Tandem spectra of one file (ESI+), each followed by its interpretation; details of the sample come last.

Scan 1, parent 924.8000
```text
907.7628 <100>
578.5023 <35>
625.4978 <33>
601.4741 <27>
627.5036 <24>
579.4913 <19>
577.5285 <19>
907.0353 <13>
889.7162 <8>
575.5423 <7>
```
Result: Ion formula C59H106NO6+; adduct and structure open. RT 27.2 min.

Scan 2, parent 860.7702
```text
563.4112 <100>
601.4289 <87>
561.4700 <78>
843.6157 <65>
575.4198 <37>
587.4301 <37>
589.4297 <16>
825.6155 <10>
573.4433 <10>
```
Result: Tentative composition C54H102NO6+. Much of the strong signal is not assigned to this ion. RT 27.3 min.

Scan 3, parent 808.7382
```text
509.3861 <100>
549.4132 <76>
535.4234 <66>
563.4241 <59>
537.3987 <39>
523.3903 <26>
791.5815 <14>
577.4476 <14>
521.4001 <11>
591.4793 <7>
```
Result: Tentative composition C50H98NO6+. This scan alone may not settle the call. Much of the strong signal is not assigned to this ion. RT 27.3 min.

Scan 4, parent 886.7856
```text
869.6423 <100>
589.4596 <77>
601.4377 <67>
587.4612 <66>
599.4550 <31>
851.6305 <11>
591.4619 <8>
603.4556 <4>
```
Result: Ion formula C56H104NO6+; adduct and structure open. This scan alone may not settle the call. Much of the strong signal is not assigned to this ion. RT 27.3 min.

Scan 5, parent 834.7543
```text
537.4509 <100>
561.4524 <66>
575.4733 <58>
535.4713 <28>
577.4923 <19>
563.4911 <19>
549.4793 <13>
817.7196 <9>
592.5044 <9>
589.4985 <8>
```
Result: Tentative composition C52H100NO6+. RT 27.4 min.

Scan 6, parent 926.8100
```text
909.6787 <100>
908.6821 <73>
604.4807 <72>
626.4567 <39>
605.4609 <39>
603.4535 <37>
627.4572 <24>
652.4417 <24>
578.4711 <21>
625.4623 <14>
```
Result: Ion formula C59H106NO6+; adduct and structure open. What was isolated is the M+2 isotope of that ion. RT 27.4 min.

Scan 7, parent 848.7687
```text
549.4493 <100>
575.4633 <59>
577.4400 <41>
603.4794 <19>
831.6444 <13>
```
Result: Tentative composition C53H102NO6+. This scan alone may not settle the call. Much of the strong signal is not assigned to this ion. RT 27.4 min.

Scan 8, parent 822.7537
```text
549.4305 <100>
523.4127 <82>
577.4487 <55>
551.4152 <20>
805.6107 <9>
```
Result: Tentative composition C51H100NO6+. This scan alone may not settle the call. Much of the strong signal is not assigned to this ion. RT 27.4 min.

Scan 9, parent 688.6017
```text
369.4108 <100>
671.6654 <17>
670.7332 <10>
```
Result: Tentatively the lipid CE 20:5 (C47H74O2, [M+NH4]+). This scan alone may not settle the call. RT 27.5 min.
Annotated peaks: 369.4108 C25H53O+

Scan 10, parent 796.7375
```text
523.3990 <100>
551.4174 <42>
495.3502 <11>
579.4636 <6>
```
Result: Tentative composition C49H98NO6+. Much of the strong signal is not assigned to this ion. RT 27.5 min.

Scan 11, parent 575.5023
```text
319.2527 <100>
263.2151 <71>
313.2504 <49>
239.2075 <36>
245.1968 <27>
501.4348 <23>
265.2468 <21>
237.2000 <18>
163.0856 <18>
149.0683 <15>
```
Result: Ion formula C37H67O4+; adduct and structure open. This scan alone may not settle the call. Much of the strong signal is not assigned to this ion. RT 27.6 min.

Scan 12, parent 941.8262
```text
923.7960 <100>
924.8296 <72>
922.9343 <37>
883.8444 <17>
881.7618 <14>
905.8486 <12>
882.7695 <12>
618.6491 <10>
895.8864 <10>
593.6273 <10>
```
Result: Tentative composition C59H109N2O6+. This ion alone may not settle the call. RT 27.6 min.
Annotated peaks: 881.7618 C57H101O6+ loss of C2H8N2 | 882.7695 C57H102O6+• | 923.7960 C59H105NO6+• | 924.8296 C59H108N2O5+•

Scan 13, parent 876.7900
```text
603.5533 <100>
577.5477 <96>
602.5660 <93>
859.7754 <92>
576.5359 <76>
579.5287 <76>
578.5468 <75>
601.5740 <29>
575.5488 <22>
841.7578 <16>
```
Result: Tentative composition C55H104NO6+. What was isolated is the M+2 isotope of that ion. RT 27.6 min.

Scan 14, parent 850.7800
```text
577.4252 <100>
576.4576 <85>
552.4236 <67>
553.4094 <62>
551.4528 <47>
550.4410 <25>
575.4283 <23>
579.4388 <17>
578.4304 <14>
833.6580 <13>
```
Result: Tentative composition C53H102NO6+. What was isolated is the M+2 isotope of that ion. RT 27.6 min.

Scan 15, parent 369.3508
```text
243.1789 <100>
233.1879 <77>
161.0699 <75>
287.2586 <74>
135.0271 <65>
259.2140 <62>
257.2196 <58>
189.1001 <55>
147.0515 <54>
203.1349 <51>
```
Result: Ion formula C27H45+; adduct and structure open. This scan alone may not settle the call. Much of the strong signal is not assigned to this ion. RT 27.7 min.

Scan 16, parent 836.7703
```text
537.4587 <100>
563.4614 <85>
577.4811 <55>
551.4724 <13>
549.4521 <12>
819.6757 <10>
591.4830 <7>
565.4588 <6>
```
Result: Ion formula C52H102NO6+; adduct and structure open. This scan alone may not settle the call. Much of the strong signal is not assigned to this ion. RT 27.7 min.

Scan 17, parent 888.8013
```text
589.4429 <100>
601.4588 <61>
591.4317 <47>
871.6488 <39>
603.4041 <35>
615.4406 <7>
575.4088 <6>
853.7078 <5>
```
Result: Ion formula C56H106NO6+; adduct and structure open. This scan alone may not settle the call. Much of the strong signal is not assigned to this ion. RT 27.7 min.

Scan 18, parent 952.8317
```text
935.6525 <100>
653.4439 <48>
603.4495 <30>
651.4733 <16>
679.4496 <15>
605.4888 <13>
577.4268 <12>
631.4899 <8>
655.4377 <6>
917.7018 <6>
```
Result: Tentative composition C61H110NO6+. Much of the strong signal is not assigned to this ion. RT 27.8 min.

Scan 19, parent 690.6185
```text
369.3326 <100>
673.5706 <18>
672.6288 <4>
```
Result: Tentative composition C47H80NO2+. This scan alone may not settle the call. Much of the strong signal is not assigned to this ion. RT 27.8 min.

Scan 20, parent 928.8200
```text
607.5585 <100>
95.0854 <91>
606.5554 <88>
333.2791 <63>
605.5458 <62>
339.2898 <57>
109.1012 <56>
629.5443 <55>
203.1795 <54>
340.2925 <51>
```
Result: Ion formula C59H108NO6+; adduct and structure open. What was isolated is the M+2 isotope of that ion. RT 27.8 min.

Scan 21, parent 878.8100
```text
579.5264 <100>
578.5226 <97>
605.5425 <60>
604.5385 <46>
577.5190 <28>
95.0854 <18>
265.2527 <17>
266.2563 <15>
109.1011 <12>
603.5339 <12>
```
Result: Tentative composition C55H106NO6+. What was isolated is the M+2 isotope of that ion. RT 27.9 min.

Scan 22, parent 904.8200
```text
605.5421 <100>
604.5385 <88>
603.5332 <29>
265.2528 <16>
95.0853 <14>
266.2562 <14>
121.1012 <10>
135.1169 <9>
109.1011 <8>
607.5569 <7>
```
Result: Tentative composition C57H108NO6+. What was isolated is the M+2 isotope of that ion. RT 27.9 min.

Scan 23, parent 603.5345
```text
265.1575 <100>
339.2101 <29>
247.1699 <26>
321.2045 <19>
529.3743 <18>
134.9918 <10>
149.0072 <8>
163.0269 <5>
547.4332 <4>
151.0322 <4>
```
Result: Tentative composition C39H71O4+. RT 28.0 min.

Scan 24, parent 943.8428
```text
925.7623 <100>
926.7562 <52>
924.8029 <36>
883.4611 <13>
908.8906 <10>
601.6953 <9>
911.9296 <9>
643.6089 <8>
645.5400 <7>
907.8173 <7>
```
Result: Tentative composition C59H111N2O6+. This ion alone may not settle the call. Much of the strong signal is not assigned to this ion. RT 28.0 min.

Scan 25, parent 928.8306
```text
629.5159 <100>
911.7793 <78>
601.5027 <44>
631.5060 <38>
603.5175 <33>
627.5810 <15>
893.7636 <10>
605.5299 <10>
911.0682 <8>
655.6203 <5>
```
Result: Tentative composition C59H110NO6+. This scan alone may not settle the call. RT 28.0 min.

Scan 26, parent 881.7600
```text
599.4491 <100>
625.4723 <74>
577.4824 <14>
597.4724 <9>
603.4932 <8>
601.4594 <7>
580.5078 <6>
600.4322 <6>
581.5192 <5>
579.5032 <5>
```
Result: Ion formula C55H102NaO6+; adduct and structure open. This scan alone may not settle the call. Much of the strong signal is not assigned to this ion. RT 28.0 min.

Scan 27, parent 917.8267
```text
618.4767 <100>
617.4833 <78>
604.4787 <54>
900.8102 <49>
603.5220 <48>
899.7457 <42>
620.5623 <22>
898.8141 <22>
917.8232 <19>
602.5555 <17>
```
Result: Tentative composition C57H109N2O6+. This scan alone may not settle the call. RT 28.1 min.

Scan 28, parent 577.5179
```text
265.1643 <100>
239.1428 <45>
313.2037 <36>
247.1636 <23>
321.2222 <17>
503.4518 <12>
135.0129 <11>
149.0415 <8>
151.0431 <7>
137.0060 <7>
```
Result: Ion formula C37H69O4+; adduct and structure open. This scan alone may not settle the call. Much of the strong signal is not assigned to this ion. RT 28.1 min.

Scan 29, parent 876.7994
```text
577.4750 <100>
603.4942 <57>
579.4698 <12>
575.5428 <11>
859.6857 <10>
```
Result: Tentative composition C55H106NO6+. This scan alone may not settle the call. RT 28.1 min.

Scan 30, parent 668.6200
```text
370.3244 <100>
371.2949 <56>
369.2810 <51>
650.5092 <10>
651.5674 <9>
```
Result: Tentative composition C41H82NO5+. This scan alone may not settle the call. Much of the strong signal is not assigned to this ion. RT 28.1 min.

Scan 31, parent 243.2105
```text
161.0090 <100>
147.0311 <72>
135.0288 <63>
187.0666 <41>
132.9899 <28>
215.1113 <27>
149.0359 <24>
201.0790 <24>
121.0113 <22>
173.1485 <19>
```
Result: Ion formula C18H27+; adduct and structure open. This scan alone may not settle the call. Much of the strong signal is not assigned to this ion. RT 28.2 min.

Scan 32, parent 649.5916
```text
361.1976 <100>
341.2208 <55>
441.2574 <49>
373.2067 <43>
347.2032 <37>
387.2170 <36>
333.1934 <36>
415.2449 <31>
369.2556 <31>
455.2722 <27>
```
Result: Tentative composition C45H77O2+. This scan alone may not settle the call. Much of the strong signal is not assigned to this ion. RT 28.2 min.

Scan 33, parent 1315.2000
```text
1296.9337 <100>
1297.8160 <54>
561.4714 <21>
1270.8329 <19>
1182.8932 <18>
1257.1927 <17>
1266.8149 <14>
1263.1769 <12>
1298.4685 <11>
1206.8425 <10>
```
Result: Ion formula C90H156NO4+; adduct and structure open. This ion alone may not settle the call. Much of the strong signal is not assigned to this ion. RT 28.3 min.

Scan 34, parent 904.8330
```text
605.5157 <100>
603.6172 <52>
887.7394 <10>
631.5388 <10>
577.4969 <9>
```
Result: Tentative composition C57H110NO6+. RT 28.3 min.
Annotated peaks: 605.5157 C38H69O5+

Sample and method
Organism: Homo sapiens
MS platform: LTQ Velos ETD
Study design: Plasma lipidomics (LC-MS/MS) and metabolomics of patients with undiagnosed diseases and their family members, compared with a reference population of healthy individuals. Runs include blanks and NIST plasma and pooled QC samples across batches.
Preparation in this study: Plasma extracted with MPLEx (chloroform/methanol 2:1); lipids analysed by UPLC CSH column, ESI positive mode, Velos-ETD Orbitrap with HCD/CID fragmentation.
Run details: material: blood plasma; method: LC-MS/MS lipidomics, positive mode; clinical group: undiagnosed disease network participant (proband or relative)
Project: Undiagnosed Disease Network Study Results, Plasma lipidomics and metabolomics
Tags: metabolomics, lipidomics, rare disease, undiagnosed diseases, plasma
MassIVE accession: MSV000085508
